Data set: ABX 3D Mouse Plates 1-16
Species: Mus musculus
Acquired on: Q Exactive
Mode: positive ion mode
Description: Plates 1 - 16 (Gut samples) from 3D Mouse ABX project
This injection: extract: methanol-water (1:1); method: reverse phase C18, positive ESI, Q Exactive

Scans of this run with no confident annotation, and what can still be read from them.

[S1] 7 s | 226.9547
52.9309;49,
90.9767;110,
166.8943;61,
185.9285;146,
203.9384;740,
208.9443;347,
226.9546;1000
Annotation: Reads as inorganic or metal-containing ion.

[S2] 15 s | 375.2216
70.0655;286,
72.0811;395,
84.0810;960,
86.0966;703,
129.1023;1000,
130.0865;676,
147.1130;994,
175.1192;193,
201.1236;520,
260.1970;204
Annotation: Small ions: 147.1130 C6H15N2O2+, 130.0865 C6H12NO2+, 86.0966 C5H12N+, 84.0810 C5H10N+, 72.0811 C4H10N+, 70.0655 C4H8N+. Possible markers: 86.0966 (leucine or isoleucine immonium), 84.0810 (lysine or pipecolate immonium), 70.0655 (proline immonium).

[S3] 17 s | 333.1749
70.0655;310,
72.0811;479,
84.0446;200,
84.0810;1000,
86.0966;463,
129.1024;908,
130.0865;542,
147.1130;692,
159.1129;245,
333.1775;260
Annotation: Assigned ions: 147.1130 C6H15N2O2+, 130.0865 C6H12NO2+, 86.0966 C5H12N+, 84.0810 C5H10N+, 72.0811 C4H10N+, 70.0655 C4H8N+. Best ion formula, uncertain: C13H25N4O6+.

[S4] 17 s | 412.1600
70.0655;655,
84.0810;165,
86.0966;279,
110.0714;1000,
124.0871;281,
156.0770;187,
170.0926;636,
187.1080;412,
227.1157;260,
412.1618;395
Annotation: Small ions: 170.0926 C7H12N3O2+, 156.0770 C6H10N3O2+, 124.0871 C6H10N3+, 110.0714 C5H8N3+, 86.0966 C5H12N+, 84.0810 C5H10N+, 70.0655 C4H8N+. Possible markers: 110.0714 (histidine immonium), 86.0966 (leucine or isoleucine immonium), 84.0810 (lysine or pipecolate immonium).

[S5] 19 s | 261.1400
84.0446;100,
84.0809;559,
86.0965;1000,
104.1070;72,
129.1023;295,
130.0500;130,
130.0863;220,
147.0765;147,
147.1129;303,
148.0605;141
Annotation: Small ions: 147.1129 C6H15N2O2+, 130.0863 C6H12NO2+, 104.1070 C5H14NO+, 86.0965 C5H12N+, 84.0809 C5H10N+, 84.0446 C4H6NO+. Possible markers: 86.0965 (leucine or isoleucine immonium), 84.0809 (lysine or pipecolate immonium).

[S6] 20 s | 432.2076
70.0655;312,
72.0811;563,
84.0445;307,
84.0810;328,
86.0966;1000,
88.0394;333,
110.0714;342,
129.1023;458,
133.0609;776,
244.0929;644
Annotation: Ion C17H30N5O8+, likely [M+H]+ of C17H29N5O8; structure open.
Possible structures for C17H29N5O8 [M+H]+ (probability): CC(NC(=O)C(CCC(N)=O)NC(=O)C(N)CC(=O)O)C(=O)NC(C(=O)O)C(C)C (in silico) (15%); something else (85%)

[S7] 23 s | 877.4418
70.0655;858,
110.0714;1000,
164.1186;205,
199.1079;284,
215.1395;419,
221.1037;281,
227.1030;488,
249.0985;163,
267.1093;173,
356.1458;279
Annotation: Small ions: 164.1186 C9H14N3+, 110.0714 C5H8N3+, 70.0655 C4H8N+. Possible markers: 110.0714 (histidine immonium), 70.0655 (proline immonium).

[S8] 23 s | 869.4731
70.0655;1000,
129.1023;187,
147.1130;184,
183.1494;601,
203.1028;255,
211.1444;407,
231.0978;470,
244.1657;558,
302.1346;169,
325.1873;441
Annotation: Assigned ions: 183.1494 C10H19N2O+, 70.0655 C4H8N+. [M+H]+ of C38H64N10O13; a weak lead is CC(C)CC(NC(=O)C1CCCN1C(=O)C(C)NC(=O)C(CCC(=O)O)NC(=O)C(N)C(C)O)C(=O)NC(CC(N)=O)C(=O)N1CCCC1C(=O)NC(CCCCN)C(=O)O or something close to it.
Possible structures for C38H64N10O13 [M+H]+ (probability): CC(C)CC(NC(=O)C1CCCN1C(=O)C(C)NC(=O)C(CCC(=O)O)NC(=O)C(N)C(C)O)C(=O)NC(CC(N)=O)C(=O)N1CCCC1C(=O)NC(CCCCN)C(=O)O (26%); CCC(C)C(NC(=O)C1CCCN1C(=O)C(C)NC(=O)C(CCC(=O)O)NC(=O)C(N)C(C)O)C(=O)NC(CC(N)=O)C(=O)N1CCCC1C(=O)NC(CCCCN)C(=O)O (in silico) (3%); something else (71%)

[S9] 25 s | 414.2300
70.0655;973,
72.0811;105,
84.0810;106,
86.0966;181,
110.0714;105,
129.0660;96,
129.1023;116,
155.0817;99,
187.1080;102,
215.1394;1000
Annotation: Small ions: 155.0817 C7H11N2O2+, 129.0660 C5H9N2O2+, 110.0714 C5H8N3+, 86.0966 C5H12N+, 84.0810 C5H10N+, 72.0811 C4H10N+, 70.0655 C4H8N+. Possible markers: 86.0966 (leucine or isoleucine immonium), 70.0655 (proline immonium).

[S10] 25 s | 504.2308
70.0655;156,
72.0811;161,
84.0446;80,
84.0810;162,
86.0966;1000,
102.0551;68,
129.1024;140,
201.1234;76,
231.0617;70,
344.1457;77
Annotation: Main product ions: 86.0966 C5H12N+, 84.0810 C5H10N+, 72.0811 C4H10N+. Best ion formula, uncertain: C20H34N5O10+.

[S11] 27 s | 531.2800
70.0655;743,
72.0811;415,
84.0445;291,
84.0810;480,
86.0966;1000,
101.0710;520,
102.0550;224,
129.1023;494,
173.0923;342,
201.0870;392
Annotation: Small ions: 173.0923 C7H13N2O3+, 102.0550 C4H8NO2+, 101.0710 C4H9N2O+, 86.0966 C5H12N+, 84.0810 C5H10N+, 84.0445 C4H6NO+, 72.0811 C4H10N+, 70.0655 C4H8N+. Possible markers: 86.0966 (leucine or isoleucine immonium), 84.0810 (lysine or pipecolate immonium), 84.0445 (glutamate or glutamine fragment).

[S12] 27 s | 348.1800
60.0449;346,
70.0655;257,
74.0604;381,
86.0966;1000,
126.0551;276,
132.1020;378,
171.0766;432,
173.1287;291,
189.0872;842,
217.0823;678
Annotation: Small ions: 173.1287 C8H17N2O2+, 171.0766 C7H11N2O3+, 132.1020 C6H14NO2+, 126.0551 C6H8NO2+, 86.0966 C5H12N+, 74.0604 C3H8NO+, 70.0655 C4H8N+, 60.0449 C2H6NO+. Possible markers: 86.0966 (leucine or isoleucine immonium), 70.0655 (proline immonium).

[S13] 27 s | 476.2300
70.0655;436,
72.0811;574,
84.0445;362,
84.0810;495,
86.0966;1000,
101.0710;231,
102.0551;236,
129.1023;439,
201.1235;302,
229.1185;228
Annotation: Small ions: 102.0551 C4H8NO2+, 101.0710 C4H9N2O+, 86.0966 C5H12N+, 84.0810 C5H10N+, 84.0445 C4H6NO+, 72.0811 C4H10N+, 70.0655 C4H8N+. Possible markers: 86.0966 (leucine or isoleucine immonium), 84.0810 (lysine or pipecolate immonium), 84.0445 (glutamate or glutamine fragment).

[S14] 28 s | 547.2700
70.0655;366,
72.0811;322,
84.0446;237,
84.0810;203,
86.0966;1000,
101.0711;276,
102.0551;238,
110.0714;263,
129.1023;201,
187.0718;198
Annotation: Fragments: 86.0966 C5H12N+, 72.0811 C4H10N+, 70.0655 C4H8N+. Best ion formula, uncertain: C22H39N6O10+.

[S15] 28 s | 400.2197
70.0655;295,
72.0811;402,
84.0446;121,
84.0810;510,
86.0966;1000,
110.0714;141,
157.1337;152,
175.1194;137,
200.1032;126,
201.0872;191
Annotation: Ion C17H30N5O6+, likely [M+H]+ of C17H29N5O6; structure open. This scan alone may not settle the call.

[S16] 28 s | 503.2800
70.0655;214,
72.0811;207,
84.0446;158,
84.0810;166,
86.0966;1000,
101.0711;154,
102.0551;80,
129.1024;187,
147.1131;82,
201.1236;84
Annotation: Small ions: 147.1131 C6H15N2O2+, 102.0551 C4H8NO2+, 101.0711 C4H9N2O+, 86.0966 C5H12N+, 84.0810 C5H10N+, 84.0446 C4H6NO+, 72.0811 C4H10N+, 70.0655 C4H8N+. Possible markers: 86.0966 (leucine or isoleucine immonium), 84.0810 (lysine or pipecolate immonium), 84.0446 (glutamate or glutamine fragment). Ranked ion formulas (unconfirmed): C25H39N6O3S+, score 0.09.

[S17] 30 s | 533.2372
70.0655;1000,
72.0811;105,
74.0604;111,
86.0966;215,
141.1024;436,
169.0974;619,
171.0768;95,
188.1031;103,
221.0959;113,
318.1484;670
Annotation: Ion C21H37N6O8S+, likely [M+H]+ of C21H36N6O8S; structure open.
Possible structures for C21H36N6O8S [M+H]+ (probability): CSCCC(NC(=O)C(C)NC(=O)C1CCCN1C(=O)C(NC(=O)C(N)CC(N)=O)C(C)O)C(=O)O (in silico) (11%); something else (89%)

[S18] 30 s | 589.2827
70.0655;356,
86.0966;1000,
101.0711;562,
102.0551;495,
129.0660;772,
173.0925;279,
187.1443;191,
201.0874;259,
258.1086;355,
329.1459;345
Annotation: Peaks explained: 258.1086 C10H16N3O5+, 129.0660 C5H9N2O2+, 102.0551 C4H8NO2+, 101.0711 C4H9N2O+, 86.0966 C5H12N+, 70.0655 C4H8N+. Ion C24H41N6O11+, likely [M+H]+ of C24H40N6O11; structure open.

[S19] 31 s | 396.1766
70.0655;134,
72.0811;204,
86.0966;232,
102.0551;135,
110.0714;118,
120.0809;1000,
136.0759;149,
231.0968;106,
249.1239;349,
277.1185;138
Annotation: Fragment formulas: 249.1239 C13H17N2O3+, 120.0809 C8H10N+, 86.0966 C5H12N+, 72.0811 C4H10N+. [M+H]+ of C18H25N3O7; a weak lead is Phe-Glu-Thr, CC(O)C(NC(=O)C(CCC(=O)O)NC(=O)C(N)Cc1ccccc1)C(=O)O or something close to it.
Possible structures for C18H25N3O7 [M+H]+ (probability): Phe-Glu-Thr, CC(O)C(NC(=O)C(CCC(=O)O)NC(=O)C(N)Cc1ccccc1)C(=O)O (40%); Glu-Phe-Thr, CC(O)C(NC(=O)C(Cc1ccccc1)NC(=O)C(N)CCC(=O)O)C(=O)O (20%); something else (40%)

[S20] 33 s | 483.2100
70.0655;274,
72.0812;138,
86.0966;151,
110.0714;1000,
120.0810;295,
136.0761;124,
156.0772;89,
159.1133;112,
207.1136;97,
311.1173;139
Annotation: Ion C21H31N4O9+, likely [M+H]+ of C21H30N4O9; structure open.
Possible structures for C21H30N4O9 [M+H]+ (probability): CC(O)C(NC(=O)C(CCC(=O)O)NC(=O)C(Cc1ccccc1)NC(=O)C(N)CO)C(=O)O (in silico) (17%); something else (83%)

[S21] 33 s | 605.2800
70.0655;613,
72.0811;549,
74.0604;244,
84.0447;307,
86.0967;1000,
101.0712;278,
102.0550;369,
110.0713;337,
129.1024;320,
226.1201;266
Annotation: Small ions: 110.0713 C5H8N3+, 102.0550 C4H8NO2+, 101.0712 C4H9N2O+, 86.0967 C5H12N+, 84.0447 C4H6NO+, 74.0604 C3H8NO+, 72.0811 C4H10N+, 70.0655 C4H8N+. Possible markers: 110.0713 (histidine immonium), 86.0967 (leucine or isoleucine immonium), 84.0447 (glutamate or glutamine fragment).

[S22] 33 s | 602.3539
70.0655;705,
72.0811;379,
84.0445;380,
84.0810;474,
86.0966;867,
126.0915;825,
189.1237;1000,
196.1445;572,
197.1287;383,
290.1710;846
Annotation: Small ions: 126.0915 C7H12NO+, 86.0966 C5H12N+, 84.0810 C5H10N+, 84.0445 C4H6NO+, 72.0811 C4H10N+, 70.0655 C4H8N+. Possible markers: 86.0966 (leucine or isoleucine immonium), 84.0810 (lysine or pipecolate immonium), 84.0445 (glutamate or glutamine fragment).

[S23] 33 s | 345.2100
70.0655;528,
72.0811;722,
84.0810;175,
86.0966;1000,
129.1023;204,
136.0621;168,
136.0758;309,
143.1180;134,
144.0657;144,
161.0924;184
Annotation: Small ions: 161.0924 C6H13N2O3+, 144.0657 C6H10NO3+, 136.0758 C8H10NO+, 136.0621 C5H6N5+, 86.0966 C5H12N+, 84.0810 C5H10N+, 72.0811 C4H10N+, 70.0655 C4H8N+. Possible markers: 136.0758 (tyrosine immonium), 136.0621 (protonated adenine), 86.0966 (leucine or isoleucine immonium).

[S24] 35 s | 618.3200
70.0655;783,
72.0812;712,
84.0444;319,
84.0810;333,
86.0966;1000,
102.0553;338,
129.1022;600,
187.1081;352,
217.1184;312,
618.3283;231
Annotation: Small ions: 102.0553 C4H8NO2+, 86.0966 C5H12N+, 84.0810 C5H10N+, 84.0444 C4H6NO+, 72.0812 C4H10N+, 70.0655 C4H8N+. Possible markers: 86.0966 (leucine or isoleucine immonium), 84.0810 (lysine or pipecolate immonium), 84.0444 (glutamate or glutamine fragment).

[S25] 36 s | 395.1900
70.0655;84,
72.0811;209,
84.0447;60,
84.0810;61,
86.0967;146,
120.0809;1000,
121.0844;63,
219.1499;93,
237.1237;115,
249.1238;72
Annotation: Small ions: 120.0809 C8H10N+, 86.0967 C5H12N+, 84.0810 C5H10N+, 84.0447 C4H6NO+, 72.0811 C4H10N+, 70.0655 C4H8N+. Possible markers: 120.0809 (phenylalanine immonium).

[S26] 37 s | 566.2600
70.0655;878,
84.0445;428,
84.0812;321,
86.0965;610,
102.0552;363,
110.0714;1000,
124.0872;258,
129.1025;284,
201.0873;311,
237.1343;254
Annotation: Small ions: 124.0872 C6H10N3+, 110.0714 C5H8N3+, 102.0552 C4H8NO2+, 86.0965 C5H12N+, 84.0812 C5H10N+, 84.0445 C4H6NO+, 70.0655 C4H8N+. Possible markers: 110.0714 (histidine immonium), 84.0812 (lysine or pipecolate immonium), 84.0445 (glutamate or glutamine fragment).

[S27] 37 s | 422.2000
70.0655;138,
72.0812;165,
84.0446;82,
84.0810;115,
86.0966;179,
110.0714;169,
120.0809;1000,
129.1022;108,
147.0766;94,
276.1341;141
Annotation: Best ion formula, uncertain: C17H29N5NaO6+. Another ion of the same compound would help confirm this.

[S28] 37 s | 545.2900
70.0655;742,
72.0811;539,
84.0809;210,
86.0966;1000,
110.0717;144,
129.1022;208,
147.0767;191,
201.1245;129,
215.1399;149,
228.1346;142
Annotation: Small ions: 147.0767 C5H11N2O3+, 110.0717 C5H8N3+, 86.0966 C5H12N+, 84.0809 C5H10N+, 72.0811 C4H10N+, 70.0655 C4H8N+. Possible markers: 86.0966 (leucine or isoleucine immonium), 84.0809 (lysine or pipecolate immonium), 70.0655 (proline immonium).

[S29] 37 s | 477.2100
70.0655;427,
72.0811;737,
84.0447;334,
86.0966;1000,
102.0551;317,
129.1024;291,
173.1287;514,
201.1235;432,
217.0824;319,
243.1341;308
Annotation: Small ions: 173.1287 C8H17N2O2+, 102.0551 C4H8NO2+, 86.0966 C5H12N+, 84.0447 C4H6NO+, 72.0811 C4H10N+, 70.0655 C4H8N+. Possible markers: 86.0966 (leucine or isoleucine immonium), 84.0447 (glutamate or glutamine fragment), 70.0655 (proline immonium).

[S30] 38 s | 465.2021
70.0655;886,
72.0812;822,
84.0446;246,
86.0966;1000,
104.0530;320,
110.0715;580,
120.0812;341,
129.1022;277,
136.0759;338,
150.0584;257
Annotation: The ion is C18H33N4O8S+. This scan alone may not settle the call.
